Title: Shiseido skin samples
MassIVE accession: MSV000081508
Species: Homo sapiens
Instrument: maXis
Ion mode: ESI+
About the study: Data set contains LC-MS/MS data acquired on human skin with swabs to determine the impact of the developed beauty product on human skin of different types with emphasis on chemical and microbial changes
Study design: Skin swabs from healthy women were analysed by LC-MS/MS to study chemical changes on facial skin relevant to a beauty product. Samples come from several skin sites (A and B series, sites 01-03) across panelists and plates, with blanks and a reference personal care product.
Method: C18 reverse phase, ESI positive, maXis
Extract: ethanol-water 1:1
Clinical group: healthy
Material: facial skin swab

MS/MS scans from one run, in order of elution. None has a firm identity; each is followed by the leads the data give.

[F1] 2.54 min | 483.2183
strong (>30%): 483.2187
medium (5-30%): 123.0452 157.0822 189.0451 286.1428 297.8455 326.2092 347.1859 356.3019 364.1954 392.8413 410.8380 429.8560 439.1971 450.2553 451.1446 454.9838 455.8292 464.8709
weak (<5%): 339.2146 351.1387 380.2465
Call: Ion formula probably C19H40KO11+. This ion alone may not settle the call.

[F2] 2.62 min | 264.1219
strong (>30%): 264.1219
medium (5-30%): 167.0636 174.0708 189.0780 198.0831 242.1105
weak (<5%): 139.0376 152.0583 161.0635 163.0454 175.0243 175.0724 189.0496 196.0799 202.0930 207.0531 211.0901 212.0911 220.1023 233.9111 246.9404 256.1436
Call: Ion formula probably C12H19NNaO4+.

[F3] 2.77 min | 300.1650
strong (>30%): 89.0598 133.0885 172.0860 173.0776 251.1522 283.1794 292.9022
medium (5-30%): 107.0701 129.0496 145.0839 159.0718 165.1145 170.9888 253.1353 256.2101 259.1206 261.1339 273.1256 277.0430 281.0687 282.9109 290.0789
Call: Fragments with one fitting formula: 107.0701 C4H11O3+, 89.0598 C4H9O2+.

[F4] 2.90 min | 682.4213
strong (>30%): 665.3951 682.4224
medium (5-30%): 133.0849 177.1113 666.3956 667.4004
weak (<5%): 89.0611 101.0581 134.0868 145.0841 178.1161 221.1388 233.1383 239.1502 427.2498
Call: Likely formula C29H60O16 ([M+NH4]+, ion C29H64NO16+).
Structure candidates for C29H60O16 [M+NH4]+, most likely first: OCCOCCOCCOCCOCCOCCOCCOCC(O)COCCOCCOCCOCCOCCOCCO (in silico), p=11% | not listed, p=89%
Peak assignments: m/z 89.0611 C4H9O2+ | m/z 101.0581 C5H9O2+ | m/z 133.0849 C6H13O3+ | m/z 177.1113 C8H17O4+ | m/z 221.1388 C10H21O5+ | m/z 233.1383 C11H21O5+ | m/z 239.1502 C10H23O6+ | m/z 665.3951 C29H61O16+ (loss of NH3) | m/z 682.4224 C29H64NO16+ precursor

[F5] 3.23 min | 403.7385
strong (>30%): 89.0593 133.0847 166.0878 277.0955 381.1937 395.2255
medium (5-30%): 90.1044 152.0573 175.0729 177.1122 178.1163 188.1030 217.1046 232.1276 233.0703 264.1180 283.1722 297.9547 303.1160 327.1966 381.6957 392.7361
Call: Fragments with one fitting formula: 90.1044 C3H12N3+, 89.0593 C4H9O2+.

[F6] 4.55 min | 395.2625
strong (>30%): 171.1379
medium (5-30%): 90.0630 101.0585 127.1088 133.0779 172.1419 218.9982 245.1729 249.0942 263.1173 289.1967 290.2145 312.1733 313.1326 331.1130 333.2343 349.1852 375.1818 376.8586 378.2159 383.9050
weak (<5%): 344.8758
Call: Ion formula probably C20H35N4O4+. A better scan would help confirm this.
Structure candidates for C20H34N4O4 [M+H]+, most likely first: CCCCCCCCCCCC(=O)NCC(=O)NC(Cc1cnc[nH]1)C(=O)O, p=17% | not listed, p=83%
Peak assignments: m/z 133.0779 C8H9N2+ | m/z 171.1379 C10H19O2+ | m/z 245.1729 C13H25O4+ | m/z 290.2145 C18H28NO2+

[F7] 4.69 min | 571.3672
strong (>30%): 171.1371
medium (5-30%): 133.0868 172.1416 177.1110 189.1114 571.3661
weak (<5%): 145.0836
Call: [M+H]+ of C27H54O12; a weak lead is CCCCCCCC(=O)OCCOCCOCCOCCOCC(O)COCCOCCOCCOCCO or something close to it.
Structure candidates for C27H54O12 [M+H]+, most likely first: CCCCCCCC(=O)OCCOCCOCCOCCOCC(O)COCCOCCOCCOCCO, p=41% | CCCCCCCC(=O)OCCOCCOCCOCCOCCOCCOCCOCCOCC(O)CO, p=5% | not listed, p=54%
Peak assignments: m/z 133.0868 C6H13O3+ | m/z 171.1371 C10H19O2+ | m/z 177.1110 C8H17O4+ | m/z 189.1114 C9H17O4+ | m/z 571.3661 C27H55O12+ precursor

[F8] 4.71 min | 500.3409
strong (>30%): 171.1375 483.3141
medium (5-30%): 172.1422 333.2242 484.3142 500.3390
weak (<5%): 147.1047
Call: Ion formula probably C23H50NO10+.
Peak assignments: m/z 171.1375 C10H19O2+ | m/z 483.3141 C23H47O10+ (loss of NH3) | m/z 484.3142 C22H46NO10+ (loss of CH4) | m/z 500.3390 C23H50NO10+ precursor

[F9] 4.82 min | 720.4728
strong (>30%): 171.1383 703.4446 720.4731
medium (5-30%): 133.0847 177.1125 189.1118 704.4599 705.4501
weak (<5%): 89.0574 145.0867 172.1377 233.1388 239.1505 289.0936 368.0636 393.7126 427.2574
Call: Precursor loses NH3 to 703.4446. Tentative formulas, best first: C39H66N3O9+ (score 0.12, explains 81%).

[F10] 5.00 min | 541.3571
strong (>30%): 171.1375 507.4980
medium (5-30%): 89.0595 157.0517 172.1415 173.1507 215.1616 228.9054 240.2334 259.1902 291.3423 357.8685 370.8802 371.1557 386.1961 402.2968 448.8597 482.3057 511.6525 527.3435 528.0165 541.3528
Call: Ion formula probably C26H53O11+. This spectrum alone may not be enough to confirm it.
Peak assignments: m/z 89.0595 C4H9O2+ | m/z 171.1375 C10H19O2+ | m/z 259.1902 C14H27O4+ | m/z 371.1557 C14H27O11+ | m/z 527.3435 C25H51O11+ (loss of CH2) | m/z 541.3528 C26H53O11+ precursor

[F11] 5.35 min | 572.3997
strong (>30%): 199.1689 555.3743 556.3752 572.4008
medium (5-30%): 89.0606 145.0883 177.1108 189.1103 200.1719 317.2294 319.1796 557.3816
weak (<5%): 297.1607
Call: Precursor loses NH3 to 555.3743. Fragments with one fitting formula: 89.0606 C4H9O2+. Tentative formulas, best first: C34H54NO6+ (score 0.16, explains 85%); C33H54N3O5+ (score 0.13, explains 85%).

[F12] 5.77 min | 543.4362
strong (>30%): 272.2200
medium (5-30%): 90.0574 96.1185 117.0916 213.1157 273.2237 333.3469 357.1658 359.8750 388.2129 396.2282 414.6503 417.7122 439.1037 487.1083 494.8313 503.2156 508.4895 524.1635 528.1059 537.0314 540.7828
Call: [2M+H]+ of C15H29NO3; probably 2-(dodecanoylamino)propanoic acid, CCCCCCCCCCCC(=O)NC(C)C(=O)O or a near isomer. Likely class: Carboxylic acids and derivatives. This ion alone may not settle the call.
Peak assignments: m/z 117.0916 C6H13O2+ | m/z 272.2200 C15H30NO3+

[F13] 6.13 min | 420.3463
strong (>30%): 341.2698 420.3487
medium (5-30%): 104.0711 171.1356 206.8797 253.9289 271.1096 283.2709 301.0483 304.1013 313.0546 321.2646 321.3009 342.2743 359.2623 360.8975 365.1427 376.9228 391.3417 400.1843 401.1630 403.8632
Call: Fragments with one fitting formula: 104.0711 C4H10NO2+. Tentative formulas, best first: C26H46NO3+ (score 0.17, explains 34%).

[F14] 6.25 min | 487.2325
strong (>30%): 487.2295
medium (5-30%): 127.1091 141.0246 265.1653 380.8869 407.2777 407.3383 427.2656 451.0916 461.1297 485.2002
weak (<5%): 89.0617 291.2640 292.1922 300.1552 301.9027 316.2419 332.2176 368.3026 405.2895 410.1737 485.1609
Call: Precursor loses SO3 to 407.2777. Fragments with one fitting formula: 89.0617 C4H9O2+.

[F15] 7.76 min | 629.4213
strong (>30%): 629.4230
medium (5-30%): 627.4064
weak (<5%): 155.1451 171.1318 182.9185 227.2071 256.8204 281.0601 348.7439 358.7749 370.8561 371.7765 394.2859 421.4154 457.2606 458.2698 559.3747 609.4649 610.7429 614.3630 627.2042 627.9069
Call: Ion formula probably C32H62NaO10+. This ion alone may not settle the call.
